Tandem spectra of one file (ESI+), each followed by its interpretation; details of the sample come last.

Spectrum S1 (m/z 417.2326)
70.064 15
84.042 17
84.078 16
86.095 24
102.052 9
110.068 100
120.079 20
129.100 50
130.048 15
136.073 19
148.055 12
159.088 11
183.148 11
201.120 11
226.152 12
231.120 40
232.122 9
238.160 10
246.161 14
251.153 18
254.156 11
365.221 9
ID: By mass alone: 86.095 C5H12N+, 70.064 C4H8N+. Commonly read as 86.095 (leucine or isoleucine immonium), 70.064 (proline immonium), though other structures fit. RT = 168 s

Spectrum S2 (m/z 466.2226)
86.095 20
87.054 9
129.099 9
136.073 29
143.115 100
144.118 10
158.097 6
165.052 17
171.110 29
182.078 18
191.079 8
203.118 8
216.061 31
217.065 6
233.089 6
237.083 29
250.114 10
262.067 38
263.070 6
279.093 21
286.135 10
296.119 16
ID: By mass alone: 158.097 C11H12N+, 87.054 C3H7N2O+, 86.095 C5H12N+. Commonly read as 86.095 (leucine or isoleucine immonium), though other structures fit. RT = 161 s

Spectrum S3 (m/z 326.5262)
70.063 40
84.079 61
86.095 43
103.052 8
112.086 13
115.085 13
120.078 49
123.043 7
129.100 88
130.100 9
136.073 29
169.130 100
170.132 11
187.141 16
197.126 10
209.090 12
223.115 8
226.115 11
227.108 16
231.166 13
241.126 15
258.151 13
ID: By mass alone: 115.085 C5H11N2O+, 86.095 C5H12N+, 84.079 C5H10N+, 70.063 C4H8N+. Commonly read as 86.095 (leucine or isoleucine immonium), 84.079 (lysine or pipecolate immonium), 70.063 (proline immonium), though other structures fit. RT = 165 s

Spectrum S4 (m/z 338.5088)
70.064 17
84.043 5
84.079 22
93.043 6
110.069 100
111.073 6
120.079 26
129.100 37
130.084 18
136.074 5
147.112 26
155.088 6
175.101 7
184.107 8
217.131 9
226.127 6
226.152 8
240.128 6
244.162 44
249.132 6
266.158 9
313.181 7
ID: By mass alone: 84.079 C5H10N+, 70.064 C4H8N+. Commonly read as 84.079 (lysine or pipecolate immonium), 70.064 (proline immonium), though other structures fit. RT = 155 s

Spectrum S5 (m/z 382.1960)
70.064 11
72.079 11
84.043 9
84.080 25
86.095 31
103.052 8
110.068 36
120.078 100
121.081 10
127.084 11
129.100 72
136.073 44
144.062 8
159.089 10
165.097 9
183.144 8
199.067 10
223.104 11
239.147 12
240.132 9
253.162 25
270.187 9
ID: Tentatively Leu-Tyr-Ser, CC(C)CC(N)C(=O)NC(Cc1ccc(O)cc1)C(=O)NC(CO)C(=O)O or a related isomer (C18H27N3O6, [M+H]+). This scan alone may not settle the call. Confidence 0.51. RT = 165 s.
Peak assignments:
70.064 C4H8N+
84.043 C4H6NO+
84.080 C5H10N+
86.095 C5H12N+
239.147 C10H23O6+
240.132 C11H18N3O3+

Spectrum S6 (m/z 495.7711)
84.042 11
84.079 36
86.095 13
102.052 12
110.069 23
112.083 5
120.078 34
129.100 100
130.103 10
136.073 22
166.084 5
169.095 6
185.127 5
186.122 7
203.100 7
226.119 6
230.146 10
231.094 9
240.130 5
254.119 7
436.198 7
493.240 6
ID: By mass alone: 86.095 C5H12N+, 84.079 C5H10N+. Commonly read as 84.079 (lysine or pipecolate immonium), though other structures fit. RT = 173 s

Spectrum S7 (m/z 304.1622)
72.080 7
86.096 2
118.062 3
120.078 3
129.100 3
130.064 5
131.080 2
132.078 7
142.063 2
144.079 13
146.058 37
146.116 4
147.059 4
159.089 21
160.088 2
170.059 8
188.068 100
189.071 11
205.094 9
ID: The ion is C16H22N3O3+. Much of the strong signal is not assigned to this ion. RT = 157 s

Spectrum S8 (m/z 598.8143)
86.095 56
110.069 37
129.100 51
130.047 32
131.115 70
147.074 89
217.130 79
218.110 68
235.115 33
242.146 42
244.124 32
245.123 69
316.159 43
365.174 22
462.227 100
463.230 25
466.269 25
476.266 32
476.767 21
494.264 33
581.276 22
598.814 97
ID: By mass alone: 86.095 C5H12N+. Commonly read as 86.095 (leucine or isoleucine immonium), though other structures fit. RT = 176 s

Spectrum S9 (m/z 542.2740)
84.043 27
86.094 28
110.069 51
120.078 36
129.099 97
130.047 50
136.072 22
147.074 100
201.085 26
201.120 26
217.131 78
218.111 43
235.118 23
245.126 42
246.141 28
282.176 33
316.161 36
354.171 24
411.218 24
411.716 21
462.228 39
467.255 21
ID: By mass alone: 86.094 C5H12N+. Commonly read as 86.094 (leucine or isoleucine immonium), though other structures fit. RT = 163 s

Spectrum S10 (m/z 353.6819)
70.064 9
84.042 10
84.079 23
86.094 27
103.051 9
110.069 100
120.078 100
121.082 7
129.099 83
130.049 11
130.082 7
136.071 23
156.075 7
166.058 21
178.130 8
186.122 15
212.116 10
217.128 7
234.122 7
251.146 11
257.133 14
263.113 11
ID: By mass alone: 84.079 C5H10N+, 70.064 C4H8N+. Commonly read as 84.079 (lysine or pipecolate immonium), though other structures fit. RT = 165 s

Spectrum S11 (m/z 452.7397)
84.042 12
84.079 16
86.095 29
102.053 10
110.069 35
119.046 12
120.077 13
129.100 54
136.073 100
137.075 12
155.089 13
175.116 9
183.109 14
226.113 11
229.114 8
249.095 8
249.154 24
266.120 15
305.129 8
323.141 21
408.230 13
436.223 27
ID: By mass alone: 86.095 C5H12N+, 84.079 C5H10N+. Commonly read as 86.095 (leucine or isoleucine immonium), 84.079 (lysine or pipecolate immonium), though other structures fit. RT = 168 s

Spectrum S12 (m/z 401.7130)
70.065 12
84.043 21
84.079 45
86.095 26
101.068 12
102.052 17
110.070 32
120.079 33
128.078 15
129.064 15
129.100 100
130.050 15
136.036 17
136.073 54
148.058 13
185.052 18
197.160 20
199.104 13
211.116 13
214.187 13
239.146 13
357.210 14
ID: By mass alone: 86.095 C5H12N+, 84.079 C5H10N+, 70.065 C4H8N+. Commonly read as 86.095 (leucine or isoleucine immonium), 84.079 (lysine or pipecolate immonium), though other structures fit. RT = 157 s

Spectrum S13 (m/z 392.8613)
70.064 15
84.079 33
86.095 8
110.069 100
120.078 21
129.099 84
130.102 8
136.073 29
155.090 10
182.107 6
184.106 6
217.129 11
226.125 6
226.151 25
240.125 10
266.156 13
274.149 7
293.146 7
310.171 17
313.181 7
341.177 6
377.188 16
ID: By mass alone: 86.095 C5H12N+, 70.064 C4H8N+. RT = 176 s

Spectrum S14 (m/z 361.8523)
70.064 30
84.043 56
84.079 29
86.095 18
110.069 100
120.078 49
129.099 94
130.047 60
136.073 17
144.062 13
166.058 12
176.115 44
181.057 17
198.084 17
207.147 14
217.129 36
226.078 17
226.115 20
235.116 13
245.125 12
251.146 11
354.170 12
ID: By mass alone: 86.095 C5H12N+, 84.079 C5H10N+, 70.064 C4H8N+. Commonly read as 86.095 (leucine or isoleucine immonium), 84.079 (lysine or pipecolate immonium), 70.064 (proline immonium), though other structures fit. RT = 163 s

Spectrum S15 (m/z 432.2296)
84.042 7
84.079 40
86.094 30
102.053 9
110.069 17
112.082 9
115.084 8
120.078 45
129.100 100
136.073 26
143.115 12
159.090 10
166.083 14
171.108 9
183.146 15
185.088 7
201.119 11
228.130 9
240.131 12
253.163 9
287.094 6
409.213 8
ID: By mass alone: 102.053 C4H8NO2+, 84.079 C5H10N+. Commonly read as 84.079 (lysine or pipecolate immonium), though other structures fit. RT = 164 s

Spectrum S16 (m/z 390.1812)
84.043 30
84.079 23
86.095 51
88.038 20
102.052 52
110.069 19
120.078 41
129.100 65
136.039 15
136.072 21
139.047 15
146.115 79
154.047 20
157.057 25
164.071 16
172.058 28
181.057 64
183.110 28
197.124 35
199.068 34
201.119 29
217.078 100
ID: By mass alone: 88.038 C3H6NO2+, 86.095 C5H12N+. Commonly read as 86.095 (leucine or isoleucine immonium), though other structures fit. RT = 168 s

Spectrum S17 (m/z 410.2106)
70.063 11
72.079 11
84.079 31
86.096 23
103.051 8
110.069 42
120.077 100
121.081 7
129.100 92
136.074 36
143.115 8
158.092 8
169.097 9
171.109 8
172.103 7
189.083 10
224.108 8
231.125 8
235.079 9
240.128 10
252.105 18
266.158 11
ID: By mass alone: 86.096 C5H12N+, 84.079 C5H10N+, 72.079 C4H10N+, 70.063 C4H8N+. Commonly read as 86.096 (leucine or isoleucine immonium), 84.079 (lysine or pipecolate immonium), though other structures fit. RT = 162 s

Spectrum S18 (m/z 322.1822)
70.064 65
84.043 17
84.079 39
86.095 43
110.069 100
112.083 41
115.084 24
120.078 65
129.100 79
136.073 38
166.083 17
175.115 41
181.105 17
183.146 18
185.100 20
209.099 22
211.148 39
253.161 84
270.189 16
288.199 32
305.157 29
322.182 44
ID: By mass alone: 86.095 C5H12N+, 70.064 C4H8N+. Commonly read as 86.095 (leucine or isoleucine immonium), 70.064 (proline immonium), though other structures fit. RT = 171 s

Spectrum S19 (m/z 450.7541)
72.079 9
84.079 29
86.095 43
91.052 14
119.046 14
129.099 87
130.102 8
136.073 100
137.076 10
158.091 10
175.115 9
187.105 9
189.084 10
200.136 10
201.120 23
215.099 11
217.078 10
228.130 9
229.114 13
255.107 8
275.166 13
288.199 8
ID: By mass alone: 86.095 C5H12N+, 84.079 C5H10N+, 72.079 C4H10N+. Commonly read as 86.095 (leucine or isoleucine immonium), 84.079 (lysine or pipecolate immonium), though other structures fit. RT = 166 s

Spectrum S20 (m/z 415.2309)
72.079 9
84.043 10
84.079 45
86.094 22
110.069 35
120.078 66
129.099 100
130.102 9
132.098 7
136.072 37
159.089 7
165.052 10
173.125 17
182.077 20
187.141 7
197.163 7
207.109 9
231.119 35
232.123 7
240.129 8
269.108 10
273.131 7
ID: By mass alone: 86.094 C5H12N+, 84.079 C5H10N+, 72.079 C4H10N+. Commonly read as 86.094 (leucine or isoleucine immonium), 84.079 (lysine or pipecolate immonium), though other structures fit. RT = 172 s

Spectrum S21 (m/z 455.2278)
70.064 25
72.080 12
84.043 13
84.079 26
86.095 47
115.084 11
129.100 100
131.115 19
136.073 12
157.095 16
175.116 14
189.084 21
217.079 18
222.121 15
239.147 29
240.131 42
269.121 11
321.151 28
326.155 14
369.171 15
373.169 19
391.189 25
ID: By mass alone: 86.095 C5H12N+, 84.079 C5H10N+, 72.080 C4H10N+, 70.064 C4H8N+. Commonly read as 86.095 (leucine or isoleucine immonium), 84.079 (lysine or pipecolate immonium), 70.064 (proline immonium), though other structures fit. RT = 158 s

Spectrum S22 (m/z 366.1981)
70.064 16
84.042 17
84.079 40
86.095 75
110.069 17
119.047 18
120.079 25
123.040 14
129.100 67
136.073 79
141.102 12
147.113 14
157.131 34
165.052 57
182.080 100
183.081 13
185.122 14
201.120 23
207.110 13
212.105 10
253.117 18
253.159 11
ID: Ion C18H28N3O5+, likely [M+H]+ of C18H27N3O5; structure open. Likely class: Polypeptides. This scan alone may not settle the call. Confidence 0.93. RT = 156 s.
Ranked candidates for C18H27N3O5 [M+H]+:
Ile-Ala-Tyr, CCC(C)C(N)C(=O)NC(C)C(=O)NC(Cc1ccc(O)cc1)C(=O)O: 0.06
Leu-Ala-Tyr, CC(C)CC(N)C(=O)NC(C)C(=O)NC(Cc1ccc(O)cc1)C(=O)O: 0.05
none of these: 0.89
Peak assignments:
70.064 C4H8N+
84.079 C5H10N+
86.095 C5H12N+
110.069 C5H8N3+
123.040 C2H7N2O4+
141.102 C7H13N2O+
147.113 C6H15N2O2+
182.080 C9H12NO3+
207.110 C11H15N2O2+
253.117 C12H17N2O4+

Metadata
Sample origin: Mus musculus
Acquired on: impact
Method: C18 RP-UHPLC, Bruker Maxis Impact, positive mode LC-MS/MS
Tags: GNPS, Metabolomics, mus musculus
